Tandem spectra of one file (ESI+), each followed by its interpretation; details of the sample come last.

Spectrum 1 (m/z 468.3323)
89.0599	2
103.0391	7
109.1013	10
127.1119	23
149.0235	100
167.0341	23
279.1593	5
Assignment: Tentative composition C26H46NO6+. Retention 632 s.
Peaks: m/z 103.0391 C4H7O3+; m/z 109.1013 C8H13+; m/z 127.1119 C8H15O+; m/z 149.0235 C8H5O3+; m/z 167.0341 C8H7O4+; m/z 279.1593 C16H23O4+

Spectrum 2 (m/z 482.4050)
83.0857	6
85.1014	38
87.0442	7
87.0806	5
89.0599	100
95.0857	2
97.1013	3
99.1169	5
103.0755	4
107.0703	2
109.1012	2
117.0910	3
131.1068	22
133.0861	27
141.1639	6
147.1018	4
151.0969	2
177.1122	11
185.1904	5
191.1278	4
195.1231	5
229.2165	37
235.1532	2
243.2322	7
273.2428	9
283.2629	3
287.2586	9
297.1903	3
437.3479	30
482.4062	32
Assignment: Tentatively CCCCCCCCCCCCCOCCOCCOCCOCCOCCOCCO or a related isomer (C25H52O7, [M+NH4]+). Retention 639 s.
Peaks: m/z 83.0857 C6H11+; m/z 85.1014 C6H13+; m/z 87.0442 C4H7O2+; m/z 87.0806 C5H11O+; m/z 99.1169 C7H15+; m/z 131.1068 C7H15O2+; m/z 141.1639 C10H21+; m/z 185.1904 C12H25O+; m/z 191.1278 C9H19O4+; m/z 195.1231 C8H19O5+; m/z 229.2165 C14H29O2+; m/z 243.2322 C15H31O2+; m/z 437.3479 C23H49O7+ loss of C2H7N; m/z 482.4062 precursor

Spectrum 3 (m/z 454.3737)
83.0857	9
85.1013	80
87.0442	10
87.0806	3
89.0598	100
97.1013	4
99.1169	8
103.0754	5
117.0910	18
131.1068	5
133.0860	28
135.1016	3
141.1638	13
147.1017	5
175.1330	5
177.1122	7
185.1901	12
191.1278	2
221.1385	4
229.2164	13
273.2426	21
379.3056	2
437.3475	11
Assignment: Tentatively CCCCCCCCCCCOCCOCCOCCOCCOCCOCCO or a related isomer (C23H48O7, [M+NH4]+). Retention 636 s.
Peaks: m/z 83.0857 C6H11+; m/z 85.1013 C6H13+; m/z 87.0442 C4H7O2+; m/z 89.0598 C4H9O2+; m/z 99.1169 C7H15+; m/z 103.0754 C5H11O2+; m/z 117.0910 C6H13O2+; m/z 131.1068 C7H15O2+; m/z 133.0860 C6H13O3+; m/z 141.1638 C10H21+; m/z 147.1017 C7H15O3+; m/z 175.1330 C9H19O3+; m/z 177.1122 C8H17O4+; m/z 185.1901 C12H25O+; m/z 229.2164 C14H29O2+; m/z 437.3475 C23H49O7+ loss of NH3

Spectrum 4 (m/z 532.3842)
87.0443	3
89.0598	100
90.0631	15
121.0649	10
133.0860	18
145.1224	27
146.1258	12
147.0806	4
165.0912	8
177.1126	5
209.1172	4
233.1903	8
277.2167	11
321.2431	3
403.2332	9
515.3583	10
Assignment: Likely CC(C)(C)CC(C)(C)c1ccc(OCCOCCOCCOCCOCCOCCOCCO)cc1 (C28H50O8, [M+NH4]+). Retention 630 s.
Structure candidates for C28H50O8 [M+NH4]+, most likely first: CC(C)(C)CC(C)(C)c1ccc(OCCOCCOCCOCCOCCOCCOCCO)cc1, p=0.72; none of these, p=0.28
Peaks: m/z 121.0649 C8H9O+; m/z 145.1224 C8H17O2+; m/z 165.0912 C10H13O2+; m/z 233.1903 C16H25O+ from *CCOc1ccc(C(C)(C)CC(C)(C)C)cc1; m/z 277.2167 C18H29O2+ from *CCOCCOc1ccc(C(C)(C)CC(C)(C)C)cc1; m/z 403.2332 C20H35O8+ from *c1ccc(OCCOCCOCCOCCOCCOCCOCCO)cc1; m/z 515.3583 C28H51O8+ loss of NH3

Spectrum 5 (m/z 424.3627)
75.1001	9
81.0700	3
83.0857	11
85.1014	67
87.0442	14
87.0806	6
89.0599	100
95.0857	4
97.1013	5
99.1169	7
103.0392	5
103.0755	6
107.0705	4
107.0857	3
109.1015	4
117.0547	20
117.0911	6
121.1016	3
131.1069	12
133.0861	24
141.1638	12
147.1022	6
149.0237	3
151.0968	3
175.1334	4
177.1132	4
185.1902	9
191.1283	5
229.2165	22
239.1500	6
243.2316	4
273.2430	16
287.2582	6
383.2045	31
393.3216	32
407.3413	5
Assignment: Tentatively Laureth-5, CCCCCCCCCCCCOCCOCCOCCOCCOCCO or a related isomer (C22H46O6, [M+NH4]+). Retention 639 s.
Peaks: m/z 83.0857 C6H11+; m/z 85.1014 C6H13+; m/z 87.0442 C4H7O2+; m/z 87.0806 C5H11O+; m/z 97.1013 C7H13+; m/z 99.1169 C7H15+; m/z 103.0392 C4H7O3+; m/z 103.0755 C5H11O2+; m/z 117.0547 C5H9O3+; m/z 117.0911 C6H13O2+; m/z 131.1069 C7H15O2+; m/z 141.1638 C10H21+; m/z 147.1022 C7H15O3+; m/z 185.1902 C12H25O+; m/z 191.1283 C9H19O4+; m/z 229.2165 C14H29O2+; m/z 239.1500 C10H23O6+; m/z 393.3216 C21H45O6+ loss of CH5N

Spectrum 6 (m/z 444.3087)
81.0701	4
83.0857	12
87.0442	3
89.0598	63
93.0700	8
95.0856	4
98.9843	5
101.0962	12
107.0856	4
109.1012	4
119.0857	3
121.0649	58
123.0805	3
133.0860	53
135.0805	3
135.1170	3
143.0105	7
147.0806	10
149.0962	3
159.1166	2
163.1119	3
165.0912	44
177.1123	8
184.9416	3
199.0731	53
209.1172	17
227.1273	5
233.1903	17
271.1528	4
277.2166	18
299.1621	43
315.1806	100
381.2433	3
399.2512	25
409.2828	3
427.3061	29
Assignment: Tentative composition C20H47NO7P+. This scan alone may not settle the call. Retention 631 s.
Peaks: m/z 83.0857 C6H11+; m/z 89.0598 C4H9O2+; m/z 93.0700 C7H9+; m/z 98.9843 H4O4P+; m/z 101.0962 C6H13O+; m/z 121.0649 C8H9O+; m/z 133.0860 C6H13O3+; m/z 143.0105 C2H8O5P+; m/z 147.0806 C10H11O+; m/z 165.0912 C10H13O2+; m/z 177.1123 C8H17O4+; m/z 199.0731 C6H16O5P+; m/z 209.1172 C12H17O3+; m/z 227.1273 C12H19O4+; m/z 233.1903 C16H25O+; m/z 277.2166 C18H29O2+; m/z 299.1621 C12H28O6P+; m/z 399.2512 C18H40O7P+ loss of C2H7N

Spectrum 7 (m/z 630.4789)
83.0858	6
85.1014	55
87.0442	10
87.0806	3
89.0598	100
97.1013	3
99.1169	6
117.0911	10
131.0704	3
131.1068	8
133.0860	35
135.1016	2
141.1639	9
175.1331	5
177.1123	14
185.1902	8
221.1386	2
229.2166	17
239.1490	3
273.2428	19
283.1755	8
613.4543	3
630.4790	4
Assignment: Tentatively CCCCCCCCCCCOCCOCCOCCOCCOCCOCCOCCOCCOCCOCCO or a related isomer (C31H64O11, [M+NH4]+). Retention 633 s.
Peaks: m/z 83.0858 C6H11+; m/z 85.1014 C6H13+; m/z 87.0442 C4H7O2+; m/z 89.0598 C4H9O2+; m/z 99.1169 C7H15+; m/z 117.0911 C6H13O2+; m/z 131.1068 C7H15O2+; m/z 133.0860 C6H13O3+; m/z 141.1639 C10H21+; m/z 175.1331 C9H19O3+; m/z 177.1123 C8H17O4+; m/z 185.1902 C12H25O+; m/z 229.2166 C14H29O2+; m/z 273.2428 C16H33O3+; m/z 283.1755 C12H27O7+; m/z 630.4790 precursor

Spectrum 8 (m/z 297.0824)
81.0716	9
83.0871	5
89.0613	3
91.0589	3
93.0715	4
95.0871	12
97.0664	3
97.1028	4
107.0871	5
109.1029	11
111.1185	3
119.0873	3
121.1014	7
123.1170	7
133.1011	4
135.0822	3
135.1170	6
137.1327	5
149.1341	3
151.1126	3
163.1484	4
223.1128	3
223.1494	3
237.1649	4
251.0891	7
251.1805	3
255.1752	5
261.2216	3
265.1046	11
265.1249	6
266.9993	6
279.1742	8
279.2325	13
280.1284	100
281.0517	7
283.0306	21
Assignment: Not annotated. Retention 636 s.

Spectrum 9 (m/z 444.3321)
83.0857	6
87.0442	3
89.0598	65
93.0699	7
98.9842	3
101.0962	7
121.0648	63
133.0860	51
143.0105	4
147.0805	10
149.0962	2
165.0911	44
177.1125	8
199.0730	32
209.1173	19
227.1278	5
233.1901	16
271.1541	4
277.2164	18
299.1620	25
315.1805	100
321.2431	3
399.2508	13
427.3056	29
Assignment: Tentatively CC(C)(C)CC(C)(C)c1ccc(OCCOCCOCCOCCOCCO)cc1 or a related isomer (C24H42O6, [M+NH4]+). Retention 630 s.
Structure candidates for C24H42O6 [M+NH4]+, most likely first: CC(C)(C)CC(C)(C)c1ccc(OCCOCCOCCOCCOCCO)cc1, p=0.35; none of these, p=0.65
Peaks: m/z 83.0857 C6H11+; m/z 93.0699 C7H9+; m/z 101.0962 C6H13O+; m/z 121.0648 C8H9O+; m/z 147.0805 C10H11O+; m/z 165.0911 C10H13O2+; m/z 209.1173 C12H17O3+; m/z 227.1278 C12H19O4+; m/z 233.1901 C16H25O+; m/z 315.1805 C16H27O6+; m/z 427.3056 C24H43O6+ loss of NH3

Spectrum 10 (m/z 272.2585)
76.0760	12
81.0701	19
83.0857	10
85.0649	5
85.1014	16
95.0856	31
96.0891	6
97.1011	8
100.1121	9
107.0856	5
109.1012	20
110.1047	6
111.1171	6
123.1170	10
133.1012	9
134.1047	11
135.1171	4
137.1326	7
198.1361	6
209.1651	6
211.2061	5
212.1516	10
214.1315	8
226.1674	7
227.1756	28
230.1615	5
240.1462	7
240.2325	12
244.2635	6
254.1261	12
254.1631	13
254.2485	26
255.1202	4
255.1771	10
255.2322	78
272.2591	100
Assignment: Tentatively Myristoyl Ethanolamide, CCCCCCCCCCCCCC(=O)NCCO or a related isomer (C16H33NO2, [M+H]+). Retention 633 s.
Peaks: m/z 76.0760 C3H10NO+; m/z 81.0701 C6H9+; m/z 83.0857 C6H11+; m/z 85.0649 C5H9O+; m/z 85.1014 C6H13+; m/z 95.0856 C7H11+; m/z 97.1011 C7H13+; m/z 100.1121 C6H14N+; m/z 107.0856 C8H11+; m/z 109.1012 C8H13+; m/z 111.1171 C8H15+; m/z 123.1170 C9H15+; m/z 133.1012 C10H13+; m/z 135.1171 C10H15+; m/z 137.1326 C10H17+; m/z 211.2061 C14H27O+ loss of C2H7NO; m/z 240.2325 C15H30NO+ loss of CH4O; m/z 244.2635 C15H34NO+ loss of CO; m/z 254.2485 C16H32NO+ loss of H2O; m/z 255.2322 C16H31O2+ loss of NH3; m/z 272.2591 precursor

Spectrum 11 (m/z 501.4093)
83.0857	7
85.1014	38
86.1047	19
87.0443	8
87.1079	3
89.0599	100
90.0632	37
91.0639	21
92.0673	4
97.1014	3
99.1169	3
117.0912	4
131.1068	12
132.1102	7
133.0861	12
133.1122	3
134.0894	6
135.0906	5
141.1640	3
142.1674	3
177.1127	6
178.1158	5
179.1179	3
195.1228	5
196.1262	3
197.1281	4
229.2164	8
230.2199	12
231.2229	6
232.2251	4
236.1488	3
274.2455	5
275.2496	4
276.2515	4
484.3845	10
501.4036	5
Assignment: Low-mass fragments fit 133.0861 C6H13O3+, 131.1068 C7H15O2+, 89.0599 C4H9O2+, 87.0443 C4H7O2+, 85.1014 C6H13+, 83.0857 C6H11+. Often a marker: 89.0599 (polyethylene glycol unit); isomers are possible. Retention 637 s.

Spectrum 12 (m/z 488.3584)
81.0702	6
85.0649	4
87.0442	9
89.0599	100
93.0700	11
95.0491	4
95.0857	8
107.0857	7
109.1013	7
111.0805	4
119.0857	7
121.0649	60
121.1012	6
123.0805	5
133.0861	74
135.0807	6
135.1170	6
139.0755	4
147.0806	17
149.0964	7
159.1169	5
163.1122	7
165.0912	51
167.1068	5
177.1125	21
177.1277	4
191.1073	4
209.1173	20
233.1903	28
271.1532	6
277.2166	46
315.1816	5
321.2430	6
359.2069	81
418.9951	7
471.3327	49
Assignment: Likely CC(C)(C)CC(C)(C)c1ccc(OCCOCCOCCOCCOCCOCCO)cc1 (C26H46O7, [M+NH4]+). Likely class: Benzene and substituted derivatives. Retention 631 s.
Structure candidates for C26H46O7 [M+NH4]+, most likely first: CC(C)(C)CC(C)(C)c1ccc(OCCOCCOCCOCCOCCOCCO)cc1, p=0.76; none of these, p=0.24
Peaks: m/z 81.0702 C6H9+; m/z 85.0649 C5H9O+; m/z 87.0442 C4H7O2+; m/z 93.0700 C7H9+; m/z 95.0491 C6H7O+; m/z 95.0857 C7H11+; m/z 107.0857 C8H11+; m/z 109.1013 C8H13+; m/z 111.0805 C7H11O+; m/z 119.0857 C9H11+; m/z 121.0649 C8H9O+; m/z 121.1012 C9H13+; m/z 123.0805 C8H11O+; m/z 135.0807 C9H11O+; m/z 135.1170 C10H15+; m/z 139.0755 C8H11O2+; m/z 147.0806 C10H11O+; m/z 149.0964 C10H13O+; m/z 159.1169 C12H15+; m/z 163.1122 C11H15O+; m/z 165.0912 C10H13O2+; m/z 167.1068 C10H15O2+; m/z 191.1073 C12H15O2+; m/z 209.1173 C12H17O3+; m/z 233.1903 C16H25O+ from *CCOc1ccc(C(C)(C)CC(C)(C)C)cc1; m/z 315.1816 C16H27O6+; m/z 359.2069 C18H31O7+ from *c1ccc(OCCOCCOCCOCCOCCOCCO)cc1; m/z 471.3327 C26H47O7+ loss of NH3

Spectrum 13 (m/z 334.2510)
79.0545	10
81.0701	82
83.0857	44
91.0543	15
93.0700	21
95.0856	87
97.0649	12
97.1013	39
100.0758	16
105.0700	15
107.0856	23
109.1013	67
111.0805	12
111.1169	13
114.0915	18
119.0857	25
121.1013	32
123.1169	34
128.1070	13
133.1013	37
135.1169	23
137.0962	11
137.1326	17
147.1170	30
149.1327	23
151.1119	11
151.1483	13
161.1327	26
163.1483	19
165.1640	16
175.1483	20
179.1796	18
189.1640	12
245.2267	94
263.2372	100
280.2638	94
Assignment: Low-mass fragments fit 165.1640 C12H21+, 163.1483 C12H19+, 161.1327 C12H17+, 151.1483 C11H19+, 151.1119 C10H15O+, 149.1327 C11H17+, 147.1170 C11H15+, 137.1326 C10H17+, 137.0962 C9H13O+, 135.1169 C10H15+, 133.1013 C10H13+, 128.1070 C7H14NO+, 123.1169 C9H15+, 121.1013 C9H13+, 119.0857 C9H11+, 114.0915 C6H12NO+, 111.1169 C8H15+, 111.0805 C7H11O+, 109.1013 C8H13+, 107.0856 C8H11+, 105.0700 C8H9+, 100.0758 C5H10NO+, 97.1013 C7H13+, 97.0649 C6H9O+, 95.0856 C7H11+, 93.0700 C7H9+, 91.0543 C7H7+, 83.0857 C6H11+, 81.0701 C6H9+, 79.0545 C6H7+. Retention 629 s.

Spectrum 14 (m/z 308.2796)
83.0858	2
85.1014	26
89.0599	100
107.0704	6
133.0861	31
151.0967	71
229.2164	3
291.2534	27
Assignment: Tentatively 2-[2-(2-decoxyethoxy)ethoxy]ethanol, CCCCCCCCCCOCCOCCOCCO or a related isomer (C16H34O4, [M+NH4]+). Retention 632 s.
Structure candidates for C16H34O4 [M+NH4]+, most likely first: 2-[2-(2-decoxyethoxy)ethoxy]ethanol, CCCCCCCCCCOCCOCCOCCO, p=0.56; 2-[2-[2-(8-methylnonoxy)ethoxy]ethoxy]ethanol, CC(C)CCCCCCCOCCOCCOCCO, p=0.11; none of these, p=0.33
Peaks: m/z 85.1014 C6H13+; m/z 107.0704 C4H11O3+; m/z 151.0967 C6H15O4+; m/z 291.2534 C16H35O4+ loss of NH3

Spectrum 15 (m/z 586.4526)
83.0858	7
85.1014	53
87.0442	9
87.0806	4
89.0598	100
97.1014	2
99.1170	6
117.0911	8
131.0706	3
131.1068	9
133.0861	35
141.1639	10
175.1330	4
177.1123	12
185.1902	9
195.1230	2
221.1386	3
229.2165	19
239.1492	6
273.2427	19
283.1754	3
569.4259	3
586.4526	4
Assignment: Tentatively CCCCCCCCCCCOCCOCCOCCOCCOCCOCCOCCOCCOCCO or a related isomer (C29H60O10, [M+NH4]+). Likely class: Organooxygen compounds. Retention 634 s.
Peaks: m/z 83.0858 C6H11+; m/z 85.1014 C6H13+; m/z 87.0442 C4H7O2+; m/z 89.0598 C4H9O2+; m/z 99.1170 C7H15+; m/z 117.0911 C6H13O2+; m/z 131.1068 C7H15O2+; m/z 133.0861 C6H13O3+; m/z 141.1639 C10H21+; m/z 175.1330 C9H19O3+; m/z 177.1123 C8H17O4+; m/z 185.1902 C12H25O+; m/z 229.2165 C14H29O2+; m/z 239.1492 C10H23O6+; m/z 273.2427 C16H33O3+; m/z 586.4526 precursor

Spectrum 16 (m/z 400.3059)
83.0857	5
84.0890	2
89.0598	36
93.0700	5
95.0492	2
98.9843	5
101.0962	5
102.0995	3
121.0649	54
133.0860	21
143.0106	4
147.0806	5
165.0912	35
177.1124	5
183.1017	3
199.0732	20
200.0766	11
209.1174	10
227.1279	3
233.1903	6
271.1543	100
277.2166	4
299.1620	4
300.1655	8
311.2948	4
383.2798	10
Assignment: Tentatively Triton X-45(n=4), CC(C)(C)CC(C)(C)c1ccc(OCCOCCOCCOCCO)cc1 or a related isomer (C22H38O5, [M+NH4]+). Retention 630 s.
Structure candidates for C22H38O5 [M+NH4]+, most likely first: Triton X-45(n=4), CC(C)(C)CC(C)(C)c1ccc(OCCOCCOCCOCCO)cc1, p=0.35; none of these, p=0.65
Peaks: m/z 83.0857 C6H11+; m/z 93.0700 C7H9+; m/z 101.0962 C6H13O+; m/z 121.0649 C8H9O+; m/z 147.0806 C10H11O+; m/z 165.0912 C10H13O2+; m/z 209.1174 C12H17O3+; m/z 271.1543 C14H23O5+; m/z 311.2948 C20H39O2+ loss of C2H3NO3; m/z 383.2798 C22H39O5+ loss of NH3

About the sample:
Source given for the study: environmental samples
Instrument: Q Exactive
Study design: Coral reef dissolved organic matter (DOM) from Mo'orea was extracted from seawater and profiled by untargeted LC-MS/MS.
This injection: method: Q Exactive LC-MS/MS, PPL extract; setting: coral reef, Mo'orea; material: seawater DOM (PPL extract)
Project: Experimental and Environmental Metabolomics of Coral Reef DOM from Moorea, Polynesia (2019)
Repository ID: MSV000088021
